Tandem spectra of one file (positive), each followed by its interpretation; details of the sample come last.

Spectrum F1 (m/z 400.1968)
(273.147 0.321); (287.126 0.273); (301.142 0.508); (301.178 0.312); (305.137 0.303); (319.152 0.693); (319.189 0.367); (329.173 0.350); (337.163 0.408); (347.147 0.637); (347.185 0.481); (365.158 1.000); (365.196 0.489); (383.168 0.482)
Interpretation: The ion is C19H30NO8+. A better scan would help confirm this. Eluted at 358 s.

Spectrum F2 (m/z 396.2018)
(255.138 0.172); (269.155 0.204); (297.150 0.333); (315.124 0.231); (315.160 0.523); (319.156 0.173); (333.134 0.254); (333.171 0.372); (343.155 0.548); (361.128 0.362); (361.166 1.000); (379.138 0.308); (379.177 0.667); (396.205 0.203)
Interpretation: Ion C20H30NO7+, likely [M+NH4]+ of C20H26O7; structure open. Eluted at 363 s.

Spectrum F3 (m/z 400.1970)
(273.148 0.298) [C17H21O3+ loss of C2H9NO5]; (283.169 0.320); (301.143 0.455) [C18H21O4+ loss of CH9NO4]; (301.180 0.498); (305.138 0.300) [C17H21O5+ loss of C2H9NO3]; (319.154 0.717) [C18H23O5+ loss of CH7NO3]; (319.191 0.967); (329.175 0.545); (337.164 0.413) [C18H25O6+ loss of CH5NO2]; (347.148 0.598); (347.186 0.853); (365.158 1.000); (365.197 0.938); (383.170 0.466) [C19H27O8+ loss of NH3]
Interpretation: Ion C19H30NO8+, likely [M+NH4]+ of C19H26O8; structure open. Estimated probability 0.98. Eluted at 364 s.

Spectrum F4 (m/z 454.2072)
(313.144 0.261) [C19H21O4+ loss of C3H11NO5]; (327.159 0.323) [C20H23O4+ loss of C2H9NO5]; (345.170 0.230) [C20H25O5+ loss of C2H7NO4]; (355.154 0.442) [C21H23O5+ loss of CH9NO4]; (355.192 0.280); (359.149 0.294) [C20H23O6+ loss of C2H9NO3]; (373.164 0.561) [C21H25O6+ loss of CH7NO3]; (373.203 0.242); (377.160 0.244) [C20H25O7+ loss of C2H7NO2]; (391.177 0.387); (401.159 0.624) [C22H25O7+ loss of 2 H2O + NH3]; (401.198 0.339); (419.168 1.000); (437.180 0.518) [C22H29O9+ loss of NH3]
Interpretation: Ion C22H32NO9+, likely [M+NH4]+ of C22H28O9; structure open. Estimated probability 0.90. Eluted at 367 s.

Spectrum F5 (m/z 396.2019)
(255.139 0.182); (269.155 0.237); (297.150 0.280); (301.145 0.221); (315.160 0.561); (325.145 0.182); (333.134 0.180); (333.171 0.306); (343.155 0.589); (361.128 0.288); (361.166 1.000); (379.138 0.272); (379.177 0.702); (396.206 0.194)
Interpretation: Ion C20H30NO7+, likely [M+NH4]+ of C20H26O7; structure open. Eluted at 369 s.

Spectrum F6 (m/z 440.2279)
(100.112 0.307); (210.149 0.503) [C12H20NO2+]; (313.144 0.323) [C19H21O4+ loss of C3H13NO4]; (341.138 0.321) [C20H21O5+ loss of C2H13NO3]; (341.176 0.499) [C21H25O4+ loss of CH9NO4]; (359.149 0.584) [C20H23O6+ loss of C2H11NO2]; (359.186 0.537) [C21H27O5+ loss of CH7NO3]; (369.170 0.329) [C22H25O5+ loss of H9NO3]; (377.159 0.439) [C20H25O7+ loss of C2H9NO]; (387.143 0.444); (387.181 0.734) [C22H27O6+ loss of 2 H2O + NH3]; (405.154 1.000); (405.193 0.803); (423.159 0.677)
Interpretation: The ion is C22H34NO8+. Estimated probability 0.99. Eluted at 369 s.

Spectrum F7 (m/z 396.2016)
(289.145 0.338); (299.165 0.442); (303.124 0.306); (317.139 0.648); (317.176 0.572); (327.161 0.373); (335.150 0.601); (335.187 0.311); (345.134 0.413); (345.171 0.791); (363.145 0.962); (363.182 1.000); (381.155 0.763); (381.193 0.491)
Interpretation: Ion C20H30NO7+, likely [M+NH4]+ of C20H26O7; structure open. Eluted at 375 s.

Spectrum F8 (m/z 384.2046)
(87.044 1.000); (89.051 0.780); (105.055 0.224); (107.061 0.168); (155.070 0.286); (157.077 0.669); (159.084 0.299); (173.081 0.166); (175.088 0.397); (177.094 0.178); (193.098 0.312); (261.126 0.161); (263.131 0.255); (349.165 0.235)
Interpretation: Reads as calcium adduct ion (CaC15H36O8+). Estimated probability 0.57. Eluted at 376 s.

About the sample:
Source given for the study: environmental samples
Mass spectrometer: Q Exactive
Study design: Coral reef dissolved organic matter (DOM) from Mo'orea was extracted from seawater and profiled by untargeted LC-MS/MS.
Method: Q Exactive LC-MS/MS, PPL extract
Setting: coral reef, Mo'orea
Material: seawater DOM (PPL extract)
Project: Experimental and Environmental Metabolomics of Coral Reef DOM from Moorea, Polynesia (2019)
